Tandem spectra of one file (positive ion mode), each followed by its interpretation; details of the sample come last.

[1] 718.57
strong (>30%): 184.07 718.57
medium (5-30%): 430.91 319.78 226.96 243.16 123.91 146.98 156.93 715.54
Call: Probably PC O-32:1, C40H80NO7P, as [M+H]+. Retention 2814 s.

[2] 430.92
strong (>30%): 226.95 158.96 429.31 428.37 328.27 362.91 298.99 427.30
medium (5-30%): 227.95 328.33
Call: Likely inorganic or metal-containing ion. This scan alone may not settle the call. Retention 2821 s.

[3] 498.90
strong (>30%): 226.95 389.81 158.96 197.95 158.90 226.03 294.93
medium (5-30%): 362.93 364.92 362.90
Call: Likely inorganic or metal-containing ion. Retention 2823 s.

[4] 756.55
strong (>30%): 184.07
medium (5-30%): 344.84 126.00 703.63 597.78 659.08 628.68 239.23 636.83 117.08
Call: Ion C42H79NO8P+, likely [M+H]+ of C42H78NO8P; structure open. Retention 2872 s.

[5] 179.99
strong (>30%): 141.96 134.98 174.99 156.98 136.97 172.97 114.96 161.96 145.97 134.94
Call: Likely inorganic or metal-containing ion. Retention 2876 s.

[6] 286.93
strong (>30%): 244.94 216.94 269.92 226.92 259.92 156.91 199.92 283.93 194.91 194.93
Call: Likely inorganic or metal-containing ion. Retention 2876 s.

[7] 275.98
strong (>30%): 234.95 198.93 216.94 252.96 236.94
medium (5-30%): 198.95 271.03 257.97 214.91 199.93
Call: Likely inorganic or metal-containing ion. Retention 2882 s.

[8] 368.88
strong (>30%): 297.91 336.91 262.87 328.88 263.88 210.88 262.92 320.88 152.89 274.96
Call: Likely inorganic or metal-containing ion. Retention 2888 s.

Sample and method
Source: Mus musculus
Instrument: maXis
Material: brain
Data set: Autism MIA mouse model 20140808
Tags: proteomics
